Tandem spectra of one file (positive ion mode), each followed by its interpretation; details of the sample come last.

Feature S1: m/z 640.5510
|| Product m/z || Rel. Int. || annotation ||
|| 309.242 || 100 || C19H33O3+ ||
|| 291.230 || 33 || C19H31O2+ ||
|| 640.547 || 32 || C38H74NO6+ precursor ||
|| 605.537 || 32 ||  ||
|| 622.583 || 28 ||  ||
|| 454.418 || 26 ||  ||
|| 283.275 || 24 ||  ||
|| 622.552 || 24 ||  ||
|| 384.321 || 19 ||  ||
|| 247.242 || 18 || C18H31+ ||
|| 284.268 || 16 ||  ||
|| 237.213 || 15 ||  ||
|| 354.281 || 12 ||  ||
|| 623.573 || 12 ||  ||
|| 237.221 || 11 || C16H29O+ ||
|| 219.215 || 11 ||  ||
|| 123.120 || 11 ||  ||
|| 266.251 || 10 ||  ||
|| 265.260 || 10 ||  ||
|| 359.311 || 9 || C21H43O4+ ||
|| 85.103 || 9 ||  ||
|| 340.327 || 9 ||  ||
Interpretation: Best ion formula, uncertain: C38H74NO6+. A better scan would help confirm this. RT = 11.2 min

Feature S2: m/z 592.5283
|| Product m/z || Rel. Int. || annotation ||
|| 574.518 || 100 || C37H68NO3+ (loss of H2O) ||
|| 276.267 || 58 || C19H34N+ ||
|| 556.504 || 50 || C37H66NO2+ (loss of 2 H2O) ||
|| 280.263 || 30 || C18H34NO+ ||
|| 394.334 || 26 || C24H44NO3+ (loss of C13H26O) ||
|| 538.501 || 26 || C37H64NO+ (loss of 3 H2O) ||
|| 376.324 || 17 || C24H42NO2+ ||
|| 510.495 || 15 ||  ||
|| 280.277 || 12 ||  ||
|| 322.298 || 12 ||  ||
|| 259.246 || 12 ||  ||
|| 277.258 || 10 ||  ||
|| 105.070 || 8 || C8H9+ ||
|| 353.144 || 7 ||  ||
|| 388.365 || 6 ||  ||
|| 161.125 || 6 ||  ||
|| 347.309 || 5 ||  ||
|| 342.306 || 5 ||  ||
|| 575.311 || 5 ||  ||
|| 556.552 || 5 ||  ||
|| 538.476 || 5 ||  ||
|| 526.493 || 5 || C36H64NO+ (loss of CH6O3) ||
Interpretation: Likely the lipid Cer 37:3;O3 (C37H69NO4, [M+H]+). A better scan would help confirm this. RT = 11.2 min

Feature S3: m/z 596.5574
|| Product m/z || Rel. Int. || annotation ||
|| 578.551 || 100 || C37H72NO3+ (loss of H2O) ||
|| 325.276 || 24 ||  ||
|| 596.565 || 20 || C37H74NO4+ precursor ||
|| 561.480 || 18 ||  ||
|| 284.293 || 16 || C18H38NO+ ||
|| 560.532 || 16 ||  ||
|| 561.461 || 14 ||  ||
|| 311.257 || 14 || C19H35O3+ ||
|| 578.514 || 11 ||  ||
|| 299.258 || 11 || C18H35O3+ ||
|| 291.283 || 8 ||  ||
|| 542.536 || 8 ||  ||
|| 97.100 || 7 || C7H13+ ||
|| 578.496 || 7 ||  ||
|| 251.241 || 6 ||  ||
|| 337.271 || 6 ||  ||
|| 109.100 || 6 || C8H13+ ||
|| 291.297 || 5 ||  ||
|| 416.387 || 5 ||  ||
|| 266.287 || 4 || C18H36N+ ||
|| 561.497 || 4 ||  ||
|| 95.085 || 4 ||  ||
Interpretation: C37H74NO4+; most likely C37H73NO4 as [M+H]+. No structure assigned. Likely class: Sphingolipids. A better scan would help confirm this. RT = 11.3 min

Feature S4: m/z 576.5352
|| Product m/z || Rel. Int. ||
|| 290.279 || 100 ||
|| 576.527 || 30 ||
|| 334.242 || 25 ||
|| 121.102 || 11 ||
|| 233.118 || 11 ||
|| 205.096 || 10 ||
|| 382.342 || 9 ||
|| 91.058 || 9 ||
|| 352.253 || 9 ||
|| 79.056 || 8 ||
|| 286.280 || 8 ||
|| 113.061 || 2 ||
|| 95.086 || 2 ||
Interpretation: Best ion formula, uncertain: C37H70NO3+. RT = 11.3 min

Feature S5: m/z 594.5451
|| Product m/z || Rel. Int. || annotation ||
|| 576.531 || 100 || C37H70NO3+ (loss of H2O) ||
|| 290.284 || 66 || C20H36N+ ||
|| 558.519 || 28 || C37H68NO2+ (loss of 2 H2O) ||
|| 286.273 || 13 || C17H36NO2+ ||
|| 382.334 || 8 || C23H44NO3+ ||
|| 273.255 || 8 || C20H33+ ||
|| 308.297 || 7 || C20H38NO+ ||
|| 558.555 || 5 ||  ||
|| 291.266 || 4 ||  ||
|| 594.548 || 4 || C37H72NO4+ precursor ||
|| 268.264 || 3 ||  ||
|| 324.286 || 3 ||  ||
|| 546.522 || 3 ||  ||
|| 261.259 || 3 ||  ||
|| 355.351 || 3 ||  ||
|| 278.274 || 3 ||  ||
|| 81.071 || 3 ||  ||
|| 135.117 || 3 ||  ||
|| 97.103 || 3 ||  ||
|| 352.327 || 2 ||  ||
|| 161.135 || 2 ||  ||
Interpretation: Likely the lipid Cer 37:2;O3 (C37H71NO4, [M+H]+). RT = 11.3 min

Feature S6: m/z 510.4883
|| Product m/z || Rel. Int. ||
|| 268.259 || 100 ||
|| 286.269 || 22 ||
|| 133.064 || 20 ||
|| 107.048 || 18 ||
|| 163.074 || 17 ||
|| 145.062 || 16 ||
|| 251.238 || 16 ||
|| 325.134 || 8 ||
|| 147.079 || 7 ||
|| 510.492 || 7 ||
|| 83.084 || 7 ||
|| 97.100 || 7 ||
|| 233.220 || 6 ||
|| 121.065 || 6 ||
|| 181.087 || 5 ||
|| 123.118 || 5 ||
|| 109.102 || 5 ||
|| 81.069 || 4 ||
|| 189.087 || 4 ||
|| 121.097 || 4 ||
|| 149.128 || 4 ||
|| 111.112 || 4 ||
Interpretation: Ion formula C32H64NO3+; adduct and structure open. Much of the strong signal is not assigned to this ion. RT = 11.3 min

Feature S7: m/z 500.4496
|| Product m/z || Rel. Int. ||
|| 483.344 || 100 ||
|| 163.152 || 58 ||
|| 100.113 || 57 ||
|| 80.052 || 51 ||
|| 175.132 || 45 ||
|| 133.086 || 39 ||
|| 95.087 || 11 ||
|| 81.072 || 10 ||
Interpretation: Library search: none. No confident formula. Low-mass fragments fit 100.113 C6H14N+, 95.087 C7H11+. RT = 11.3 min

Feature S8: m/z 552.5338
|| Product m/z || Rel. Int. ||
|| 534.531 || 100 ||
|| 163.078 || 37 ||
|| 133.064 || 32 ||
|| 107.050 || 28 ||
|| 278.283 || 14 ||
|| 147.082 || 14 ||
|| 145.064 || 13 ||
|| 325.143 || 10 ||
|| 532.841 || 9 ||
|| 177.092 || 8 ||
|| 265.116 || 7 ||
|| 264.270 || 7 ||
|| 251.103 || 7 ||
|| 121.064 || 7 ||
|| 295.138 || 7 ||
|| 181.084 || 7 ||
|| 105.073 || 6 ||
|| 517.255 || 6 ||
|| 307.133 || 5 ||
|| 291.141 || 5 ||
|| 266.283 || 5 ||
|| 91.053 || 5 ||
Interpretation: Ion formula C35H70NO3+; adduct and structure open. A better scan would help confirm this. RT = 11.3 min

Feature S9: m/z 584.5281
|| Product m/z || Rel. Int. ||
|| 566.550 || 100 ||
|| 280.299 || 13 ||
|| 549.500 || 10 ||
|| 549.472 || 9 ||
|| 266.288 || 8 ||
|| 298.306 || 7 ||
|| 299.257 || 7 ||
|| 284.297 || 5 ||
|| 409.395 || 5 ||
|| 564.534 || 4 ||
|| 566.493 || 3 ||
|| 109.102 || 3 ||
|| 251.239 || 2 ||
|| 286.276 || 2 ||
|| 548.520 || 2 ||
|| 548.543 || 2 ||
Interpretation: Ion formula C35H70NO5+; adduct and structure open. Much of the strong signal is not assigned to this ion. RT = 11.3 min

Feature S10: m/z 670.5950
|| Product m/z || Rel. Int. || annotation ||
|| 670.593 || 100 || C40H80NO6+ precursor ||
|| 652.585 || 72 || C40H78NO5+ (loss of H2O) ||
|| 387.346 || 22 || C23H47O4+ ||
|| 591.501 || 20 ||  ||
|| 634.562 || 18 ||  ||
|| 388.360 || 16 ||  ||
|| 634.588 || 14 ||  ||
|| 523.468 || 13 || C33H63O4+ (loss of C7H17NO2) ||
|| 604.521 || 9 ||  ||
|| 278.243 || 9 ||  ||
|| 386.338 || 9 ||  ||
|| 105.069 || 7 || C8H9+ ||
|| 296.257 || 7 || C18H34NO2+ ||
|| 411.302 || 7 ||  ||
|| 602.493 || 5 ||  ||
|| 260.235 || 4 || C18H30N+ ||
|| 403.353 || 4 ||  ||
|| 356.065 || 4 ||  ||
|| 607.481 || 4 ||  ||
|| 498.445 || 4 ||  ||
|| 83.088 || 3 ||  ||
|| 369.215 || 3 ||  ||
Interpretation: Best ion formula, uncertain: C40H80NO6+. A better scan would help confirm this. RT = 11.3 min

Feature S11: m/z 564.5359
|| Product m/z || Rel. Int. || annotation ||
|| 276.268 || 100 || C19H34N+ ||
|| 546.534 || 74 ||  ||
|| 290.300 || 23 ||  ||
|| 546.511 || 14 ||  ||
|| 264.271 || 13 || C18H34N+ ||
|| 278.283 || 12 || C19H36N+ ||
|| 308.292 || 7 || C20H38NO+ ||
|| 528.501 || 7 ||  ||
|| 270.280 || 7 || C17H36NO+ ||
|| 109.101 || 4 || C8H13+ ||
|| 411.198 || 4 ||  ||
|| 278.302 || 3 ||  ||
|| 326.312 || 3 ||  ||
|| 97.106 || 2 ||  ||
Interpretation: A weak lead: Cer 36:2;O2, C36H69NO3, [M+H]+. A better scan would help confirm this. RT = 11.3 min

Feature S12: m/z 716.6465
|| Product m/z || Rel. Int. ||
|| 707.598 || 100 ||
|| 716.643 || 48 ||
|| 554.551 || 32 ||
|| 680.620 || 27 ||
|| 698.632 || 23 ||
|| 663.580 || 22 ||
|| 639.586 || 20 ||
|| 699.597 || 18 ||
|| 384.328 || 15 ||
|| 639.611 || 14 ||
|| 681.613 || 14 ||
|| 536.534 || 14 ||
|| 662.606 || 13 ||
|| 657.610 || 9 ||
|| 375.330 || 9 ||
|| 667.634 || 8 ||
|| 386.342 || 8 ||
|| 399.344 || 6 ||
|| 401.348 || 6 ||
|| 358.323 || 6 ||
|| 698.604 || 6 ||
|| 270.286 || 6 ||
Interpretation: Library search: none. No confident formula. Neutral losses: H2O to 698.632, H2O + NH3 to 681.613, 2 H2O to 680.620. RT = 11.3 min

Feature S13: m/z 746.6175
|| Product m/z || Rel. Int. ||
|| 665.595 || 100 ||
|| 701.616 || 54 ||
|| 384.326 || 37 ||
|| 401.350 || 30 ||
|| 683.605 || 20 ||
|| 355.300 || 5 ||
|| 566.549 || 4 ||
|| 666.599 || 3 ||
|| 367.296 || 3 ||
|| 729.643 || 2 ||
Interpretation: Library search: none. Ranked ion formulas (unconfirmed): C42H84NO9+ (score 0.30, explains 93%). RT = 11.4 min

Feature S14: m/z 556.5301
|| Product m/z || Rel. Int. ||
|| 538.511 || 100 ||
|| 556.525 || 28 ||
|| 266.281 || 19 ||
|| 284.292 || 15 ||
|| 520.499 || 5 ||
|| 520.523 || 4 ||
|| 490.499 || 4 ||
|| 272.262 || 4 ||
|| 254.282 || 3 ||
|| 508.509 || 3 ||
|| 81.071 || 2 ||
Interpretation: Ion formula C34H70NO4+; adduct and structure open. A better scan would help confirm this. RT = 11.4 min

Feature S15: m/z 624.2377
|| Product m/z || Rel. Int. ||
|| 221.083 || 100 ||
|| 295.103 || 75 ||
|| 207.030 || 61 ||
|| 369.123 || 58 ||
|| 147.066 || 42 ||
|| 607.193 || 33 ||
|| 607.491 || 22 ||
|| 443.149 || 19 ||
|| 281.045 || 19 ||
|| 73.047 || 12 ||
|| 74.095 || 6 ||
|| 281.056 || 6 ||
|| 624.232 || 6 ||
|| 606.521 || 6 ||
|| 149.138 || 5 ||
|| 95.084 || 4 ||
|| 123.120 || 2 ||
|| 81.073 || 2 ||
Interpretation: Reads as siloxane background ion. RT = 11.4 min

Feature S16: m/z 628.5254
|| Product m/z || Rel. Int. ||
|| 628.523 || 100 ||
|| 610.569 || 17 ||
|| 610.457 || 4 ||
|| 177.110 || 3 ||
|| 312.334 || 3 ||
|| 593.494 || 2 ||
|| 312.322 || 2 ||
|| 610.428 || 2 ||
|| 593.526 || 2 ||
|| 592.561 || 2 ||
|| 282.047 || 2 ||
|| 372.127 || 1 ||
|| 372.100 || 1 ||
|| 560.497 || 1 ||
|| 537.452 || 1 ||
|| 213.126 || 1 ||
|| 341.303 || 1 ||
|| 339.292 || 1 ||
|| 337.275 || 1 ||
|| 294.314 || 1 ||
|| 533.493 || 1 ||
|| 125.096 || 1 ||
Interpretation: Best ion formula, uncertain: C38H71NNaO4+. This ion alone may not settle the call. RT = 11.4 min

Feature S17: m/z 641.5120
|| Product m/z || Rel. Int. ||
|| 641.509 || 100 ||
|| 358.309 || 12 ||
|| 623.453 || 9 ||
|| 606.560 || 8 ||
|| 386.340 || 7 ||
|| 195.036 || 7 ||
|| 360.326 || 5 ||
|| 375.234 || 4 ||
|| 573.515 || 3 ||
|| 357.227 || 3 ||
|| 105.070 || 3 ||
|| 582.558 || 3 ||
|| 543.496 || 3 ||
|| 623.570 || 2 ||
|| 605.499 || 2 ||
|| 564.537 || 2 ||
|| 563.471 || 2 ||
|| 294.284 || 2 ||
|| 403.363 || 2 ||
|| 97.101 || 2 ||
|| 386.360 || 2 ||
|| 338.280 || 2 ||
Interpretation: Ion formula C39H70NaO5+; adduct and structure open. This ion alone may not settle the call. RT = 11.4 min

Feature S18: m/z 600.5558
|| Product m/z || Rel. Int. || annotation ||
|| 582.544 || 100 || C36H72NO4+ (loss of H2O) ||
|| 600.549 || 69 || C36H74NO5+ precursor ||
|| 282.280 || 36 || C18H36NO+ ||
|| 264.271 || 18 || C18H34N+ ||
|| 300.289 || 17 || C18H38NO2+ ||
|| 564.535 || 12 || C36H70NO3+ (loss of 2 H2O) ||
|| 265.255 || 8 || C18H33O+ ||
|| 564.564 || 5 ||  ||
|| 564.516 || 5 ||  ||
|| 546.513 || 3 ||  ||
|| 252.277 || 3 ||  ||
|| 60.046 || 3 ||  ||
|| 439.364 || 3 ||  ||
|| 411.340 || 2 ||  ||
|| 383.314 || 2 ||  ||
|| 97.105 || 2 ||  ||
Interpretation: C36H74NO5+; most likely C36H73NO5 as [M+H]+. No structure assigned. Likely class: Sphingolipids. RT = 11.4 min

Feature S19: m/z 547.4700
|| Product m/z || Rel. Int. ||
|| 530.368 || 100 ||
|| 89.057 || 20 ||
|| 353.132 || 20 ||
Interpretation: Ion formula C33H64NaO4+; adduct and structure open. This ion alone may not settle the call. RT = 11.4 min

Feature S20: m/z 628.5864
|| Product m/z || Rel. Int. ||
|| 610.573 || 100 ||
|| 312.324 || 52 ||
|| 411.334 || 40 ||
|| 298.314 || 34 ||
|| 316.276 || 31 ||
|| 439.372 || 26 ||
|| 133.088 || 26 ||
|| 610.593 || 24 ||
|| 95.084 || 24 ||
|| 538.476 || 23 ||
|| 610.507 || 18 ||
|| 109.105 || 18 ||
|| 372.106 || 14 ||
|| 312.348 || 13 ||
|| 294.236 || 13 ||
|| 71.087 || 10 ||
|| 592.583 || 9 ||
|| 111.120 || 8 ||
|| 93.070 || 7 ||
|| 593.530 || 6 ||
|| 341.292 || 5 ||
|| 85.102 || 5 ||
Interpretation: A weak lead: Cer 38:0;O4, C38H77NO5, [M+H]+. RT = 11.5 min

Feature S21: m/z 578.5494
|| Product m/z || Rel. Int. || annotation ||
|| 560.545 || 100 || C37H70NO2+ (loss of H2O) ||
|| 290.284 || 84 || C20H36N+ ||
|| 270.277 || 23 || C17H36NO+ ||
|| 542.536 || 15 ||  ||
|| 273.252 || 10 ||  ||
|| 308.296 || 9 || C20H38NO+ ||
|| 278.287 || 6 ||  ||
|| 542.510 || 6 ||  ||
|| 560.592 || 5 ||  ||
|| 366.345 || 5 ||  ||
|| 561.553 || 4 ||  ||
|| 133.103 || 4 ||  ||
|| 96.082 || 4 || C6H10N+ ||
|| 147.113 || 3 ||  ||
|| 79.056 || 3 ||  ||
|| 94.067 || 2 ||  ||
|| 161.130 || 2 ||  ||
|| 561.279 || 2 ||  ||
|| 56.053 || 2 ||  ||
|| 97.104 || 2 ||  ||
|| 135.126 || 2 ||  ||
|| 463.456 || 2 ||  ||
Interpretation: Likely the lipid Cer 37:2;O2 (C37H71NO3, [M+H]+). A better scan would help confirm this. RT = 11.5 min

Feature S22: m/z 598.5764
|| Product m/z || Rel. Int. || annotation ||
|| 580.564 || 100 || C37H74NO3+ (loss of H2O) ||
|| 598.575 || 38 || C37H76NO4+ precursor ||
|| 298.312 || 12 || C19H40NO+ ||
|| 562.558 || 10 || C37H72NO2+ (loss of 2 H2O) ||
|| 280.298 || 7 || C19H38N+ ||
|| 563.512 || 7 ||  ||
|| 522.529 || 6 || C34H68NO2+ (loss of C3H8O2) ||
|| 300.296 || 4 ||  ||
|| 256.261 || 4 ||  ||
|| 316.321 || 3 ||  ||
|| 280.312 || 2 ||  ||
Interpretation: A weak lead: Cer 37:0;O3, C37H75NO4, [M+H]+. RT = 11.5 min

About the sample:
Source given for the study: unidentified soil organisms
Acquired on: TripleTOF 5600
Sample: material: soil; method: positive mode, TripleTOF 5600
Study: Nitrogen deposition soil samples
Accession: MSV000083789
